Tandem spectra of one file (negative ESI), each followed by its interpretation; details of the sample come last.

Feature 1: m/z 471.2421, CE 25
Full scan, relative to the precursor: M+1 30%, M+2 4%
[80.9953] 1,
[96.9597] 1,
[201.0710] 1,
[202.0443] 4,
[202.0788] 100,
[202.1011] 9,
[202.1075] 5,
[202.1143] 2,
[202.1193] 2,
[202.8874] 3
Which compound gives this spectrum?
Tentatively CC(CCC(=O)O)C1CCC2C3CCC4CC(OS(=O)(=O)O)CCC4(C)C3CC(O)C12C or a related isomer (C24H40O7S, [M-H]-). (p = 0.50). tR 20.2 min.
Ranked candidates for C24H40O7S [M-H]-: Chenodeoxycholic acid sulfate, CC(CCC(=O)O)C1CCC2C3C(OS(=O)(=O)O)CC4CC(O)CCC4(C)C3CCC12C 0.08 | deoxycholic acid 12-sulfate, CC(CCC(=O)O)C1CCC2C3CCC4CC(O)CCC4(C)C3CC(OS(=O)(=O)O)C12C 0.07 | deoxycholic acid sulfate, CC(CCC(=O)OS(=O)(=O)O)C1CCC2C3C(O)CC4CCCCC4(C)C3CC(O)C12C 0.05 | CC(CCC(=O)O)C1CCC2C3CCC4CC(OS(=O)(=O)O)CCC4(C)C3CC(O)C12C 0.03 | not listed 0.77

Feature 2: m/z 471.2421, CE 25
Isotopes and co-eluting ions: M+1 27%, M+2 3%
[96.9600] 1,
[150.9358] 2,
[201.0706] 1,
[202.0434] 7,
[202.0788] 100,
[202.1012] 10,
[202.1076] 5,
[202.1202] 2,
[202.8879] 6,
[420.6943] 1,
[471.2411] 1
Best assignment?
Tentatively CC(CCC(=O)O)C1CCC2C3CCC4CC(OS(=O)(=O)O)CCC4(C)C3CC(O)C12C or a related isomer (C24H40O7S, [M-H]-). (p = 0.50). tR 20.3 min.
Ranked candidates for C24H40O7S [M-H]-: Chenodeoxycholic acid sulfate, CC(CCC(=O)O)C1CCC2C3C(OS(=O)(=O)O)CC4CC(O)CCC4(C)C3CCC12C 0.08 | deoxycholic acid 12-sulfate, CC(CCC(=O)O)C1CCC2C3CCC4CC(O)CCC4(C)C3CC(OS(=O)(=O)O)C12C 0.07 | deoxycholic acid sulfate, CC(CCC(=O)OS(=O)(=O)O)C1CCC2C3C(O)CC4CCCCC4(C)C3CC(O)C12C 0.05 | CC(CCC(=O)O)C1CCC2C3CCC4CC(OS(=O)(=O)O)CCC4(C)C3CC(O)C12C 0.03 | not listed 0.77

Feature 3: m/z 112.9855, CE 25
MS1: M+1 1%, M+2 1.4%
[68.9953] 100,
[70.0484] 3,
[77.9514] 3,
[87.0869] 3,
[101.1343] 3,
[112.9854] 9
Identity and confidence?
Tentatively Trifluoroacetic acid, O=C(O)C(F)(F)F (C2HF3O2, [M-H]-). Likely class: Carboxylic acids and derivatives. (p = 0.51). tR 22.2 min.
Ranked candidates for C2HF3O2 [M-H]-: Trifluoroacetic acid, O=C(O)C(F)(F)F 0.51 | 2,2-difluoro-2-hydroxyacetyl fluoride, O=C(F)C(O)(F)F 0.10 | 3,3,4-trifluorodioxetane, FC1OOC1(F)F 0.04 | not listed 0.35
Assigned peaks: 68.9953 CF3- (CO2 lost) | 112.9854 precursor

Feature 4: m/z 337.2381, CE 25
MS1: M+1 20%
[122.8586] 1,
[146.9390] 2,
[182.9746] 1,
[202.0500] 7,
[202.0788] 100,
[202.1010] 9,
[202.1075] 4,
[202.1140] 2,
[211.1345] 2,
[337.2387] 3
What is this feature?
Ion formula probably C20H33O4-. Some main peaks are unassigned, so the spectrum may be mixed. tR 21.5 min.

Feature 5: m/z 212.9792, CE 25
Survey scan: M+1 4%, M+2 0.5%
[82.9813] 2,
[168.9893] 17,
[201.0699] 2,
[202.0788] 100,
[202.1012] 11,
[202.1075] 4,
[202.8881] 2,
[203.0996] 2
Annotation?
The ion is C4F7O2-. Some main peaks are unassigned, so the spectrum may be mixed. tR 22.1 min.

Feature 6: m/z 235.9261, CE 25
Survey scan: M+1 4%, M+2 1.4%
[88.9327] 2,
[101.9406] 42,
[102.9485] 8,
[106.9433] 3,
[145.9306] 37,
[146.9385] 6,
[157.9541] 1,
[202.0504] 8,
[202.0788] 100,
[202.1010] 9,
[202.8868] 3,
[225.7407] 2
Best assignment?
Reads as inorganic or metal-containing ion. (p = 0.80). tR 20.5 min.

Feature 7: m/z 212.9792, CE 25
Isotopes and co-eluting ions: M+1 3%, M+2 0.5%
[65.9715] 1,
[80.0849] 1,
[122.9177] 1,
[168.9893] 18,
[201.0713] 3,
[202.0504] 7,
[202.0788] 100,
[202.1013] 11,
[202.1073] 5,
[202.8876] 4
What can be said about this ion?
The ion is C4F7O2-. Some main peaks are unassigned, so the spectrum may be mixed. tR 21.8 min.

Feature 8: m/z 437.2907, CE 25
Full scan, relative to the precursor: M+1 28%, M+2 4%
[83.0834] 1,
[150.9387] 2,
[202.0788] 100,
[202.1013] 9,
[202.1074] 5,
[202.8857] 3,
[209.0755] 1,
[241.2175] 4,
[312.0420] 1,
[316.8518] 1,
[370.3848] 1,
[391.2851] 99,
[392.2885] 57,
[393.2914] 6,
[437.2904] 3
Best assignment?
Ion formula probably C25H41O6-. (p = 0.50). tR 20.3 min.
Assigned peaks: 241.2175 C15H29O2- | 391.2851 C24H39O4- (CH2O2 lost) | 437.2904 precursor

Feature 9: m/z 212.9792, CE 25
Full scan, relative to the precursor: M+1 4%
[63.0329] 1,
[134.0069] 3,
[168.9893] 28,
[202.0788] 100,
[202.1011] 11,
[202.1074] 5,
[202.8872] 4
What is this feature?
The ion is C4F7O2-. Some main peaks are unassigned, so the spectrum may be mixed. tR 20.3 min.

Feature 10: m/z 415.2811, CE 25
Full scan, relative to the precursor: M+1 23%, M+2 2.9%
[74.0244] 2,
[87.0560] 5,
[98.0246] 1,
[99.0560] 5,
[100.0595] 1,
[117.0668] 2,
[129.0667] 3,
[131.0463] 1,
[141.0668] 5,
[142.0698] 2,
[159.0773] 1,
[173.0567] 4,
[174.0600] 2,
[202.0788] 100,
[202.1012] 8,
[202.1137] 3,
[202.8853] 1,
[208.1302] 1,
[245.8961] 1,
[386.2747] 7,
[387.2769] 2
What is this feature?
Ion C21H39N2O6-, likely [M-H]- of C21H40N2O6; structure open. Likely class: Carboxylic acids and derivatives. A better scan would help confirm this. (p = 0.93). tR 22.6 min.
Ranked candidates for C21H40N2O6 [M-H]-: CCCCCCCCCCCCCC(O)CC(=O)NCC(=O)NC(CO)C(=O)O (in silico) 0.13 | CC(C)CCCCCCCCCCC(O)CC(=O)NCC(=O)NC(CO)C(=O)O (in silico) 0.03 | not listed 0.84
Assigned peaks: 87.0560 C3H7N2O- | 99.0560 C4H7N2O- | 141.0668 C6H9N2O2- | 173.0567 C6H9N2O4-

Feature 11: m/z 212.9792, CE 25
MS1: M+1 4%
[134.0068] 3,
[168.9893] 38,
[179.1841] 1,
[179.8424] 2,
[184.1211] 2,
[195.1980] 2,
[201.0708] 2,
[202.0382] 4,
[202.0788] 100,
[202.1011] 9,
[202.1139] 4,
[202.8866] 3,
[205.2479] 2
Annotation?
The ion is C4F7O2-. Some main peaks are unassigned, so the spectrum may be mixed. tR 20.5 min.

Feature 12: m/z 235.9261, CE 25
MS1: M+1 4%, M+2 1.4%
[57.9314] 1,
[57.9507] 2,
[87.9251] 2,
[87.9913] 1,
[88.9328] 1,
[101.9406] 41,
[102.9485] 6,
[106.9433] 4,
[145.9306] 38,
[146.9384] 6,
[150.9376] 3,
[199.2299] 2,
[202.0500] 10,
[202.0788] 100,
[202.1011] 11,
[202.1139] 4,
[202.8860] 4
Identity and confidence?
Reads as inorganic or metal-containing ion. (p = 0.80). tR 20.2 min.

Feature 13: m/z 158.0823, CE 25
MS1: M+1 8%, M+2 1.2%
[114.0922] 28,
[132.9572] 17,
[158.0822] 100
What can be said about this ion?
Ion C7H12NO3-, likely [M-H]- of C7H13NO3; structure open. A better scan would help confirm this. (p = 0.78). tR 20.9 min.
Assigned peaks: 114.0922 C6H12NO- (CO2 lost) | 158.0822 precursor

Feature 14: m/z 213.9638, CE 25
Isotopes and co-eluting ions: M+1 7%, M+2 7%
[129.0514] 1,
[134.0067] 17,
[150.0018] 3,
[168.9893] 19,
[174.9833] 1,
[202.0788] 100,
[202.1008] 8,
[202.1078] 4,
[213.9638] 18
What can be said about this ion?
The ion is C7H4NO3S2-. Some main peaks are unassigned, so the spectrum may be mixed. tR 20.6 min.

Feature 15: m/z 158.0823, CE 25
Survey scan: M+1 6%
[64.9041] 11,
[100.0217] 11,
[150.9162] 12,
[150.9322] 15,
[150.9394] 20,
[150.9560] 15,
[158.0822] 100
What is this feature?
Ion formula probably C7H12NO3-. tR 20.5 min.

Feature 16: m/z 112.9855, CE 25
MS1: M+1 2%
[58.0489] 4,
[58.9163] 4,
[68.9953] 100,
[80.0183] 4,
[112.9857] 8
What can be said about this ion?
Tentatively Trifluoroacetic acid, O=C(O)C(F)(F)F (C2HF3O2, [M-H]-). Likely class: Carboxylic acids and derivatives. (p = 0.51). tR 21.5 min.
Ranked candidates for C2HF3O2 [M-H]-: Trifluoroacetic acid, O=C(O)C(F)(F)F 0.51 | 2,2-difluoro-2-hydroxyacetyl fluoride, O=C(F)C(O)(F)F 0.10 | difluoromethyl carbonofluoridate, O=C(F)OC(F)F 0.04 | not listed 0.35
Assigned peaks: 68.9953 CF3- (CO2 lost) | 112.9857 precursor

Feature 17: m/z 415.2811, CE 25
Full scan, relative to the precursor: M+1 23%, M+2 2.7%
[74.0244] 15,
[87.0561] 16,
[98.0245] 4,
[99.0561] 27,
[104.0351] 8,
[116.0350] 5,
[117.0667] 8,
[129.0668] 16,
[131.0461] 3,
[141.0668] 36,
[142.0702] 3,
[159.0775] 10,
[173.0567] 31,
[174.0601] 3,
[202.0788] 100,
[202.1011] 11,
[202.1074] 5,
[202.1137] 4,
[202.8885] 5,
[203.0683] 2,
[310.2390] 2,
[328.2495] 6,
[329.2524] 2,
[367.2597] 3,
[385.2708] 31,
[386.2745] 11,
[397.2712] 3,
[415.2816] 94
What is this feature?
Ion C21H39N2O6-, likely [M-H]- of C21H40N2O6; structure open. Likely class: Carboxylic acids and derivatives. A better scan would help confirm this. (p = 0.93). tR 22.6 min.
Ranked candidates for C21H40N2O6 [M-H]-: CCCCCCCCCCCCCC(O)CC(=O)NCC(=O)NC(CO)C(=O)O (in silico) 0.13 | CC(C)CCCCCCCCCCC(O)CC(=O)NCC(=O)NC(CO)C(=O)O (in silico) 0.03 | not listed 0.84
Assigned peaks: 74.0244 C2H4NO2- | 87.0561 C3H7N2O- | 98.0245 C4H4NO2- | 99.0561 C4H7N2O- | 104.0351 C3H6NO3- | 116.0350 C4H6NO3- | 117.0667 C4H9N2O2- | 129.0668 C5H9N2O2- | 141.0668 C6H9N2O2- | 159.0775 C6H11N2O3- | 173.0567 C6H9N2O4- | 328.2495 C18H34NO4- (C3H5NO2 lost) | 385.2708 C20H37N2O5- (CH2O lost) | 415.2816 precursor

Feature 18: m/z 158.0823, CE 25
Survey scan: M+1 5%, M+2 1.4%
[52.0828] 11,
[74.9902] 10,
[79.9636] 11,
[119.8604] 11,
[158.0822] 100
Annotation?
Ion formula probably C7H12NO3-. tR 21.5 min.

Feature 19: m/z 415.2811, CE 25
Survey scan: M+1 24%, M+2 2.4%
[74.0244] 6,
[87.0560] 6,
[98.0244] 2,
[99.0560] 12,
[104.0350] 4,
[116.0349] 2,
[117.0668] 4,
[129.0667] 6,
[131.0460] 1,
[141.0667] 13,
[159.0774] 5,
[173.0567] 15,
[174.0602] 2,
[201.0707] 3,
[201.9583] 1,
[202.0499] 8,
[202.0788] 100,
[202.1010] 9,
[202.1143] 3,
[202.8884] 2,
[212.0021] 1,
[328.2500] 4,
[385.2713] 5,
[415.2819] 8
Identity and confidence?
No confident match or formula. tR 22.3 min.

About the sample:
Source: Homo sapiens
Acquired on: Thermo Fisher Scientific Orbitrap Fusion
Extract: methanol
Clinical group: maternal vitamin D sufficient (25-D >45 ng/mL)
Material: infant stool
Run details: chromatography: Reversed phase; Phenomenex Luna C18 (100 mm x 1 mm, 3-micron, 100 angstrom Pore); sample source: Infant Stool MS Ionization
Data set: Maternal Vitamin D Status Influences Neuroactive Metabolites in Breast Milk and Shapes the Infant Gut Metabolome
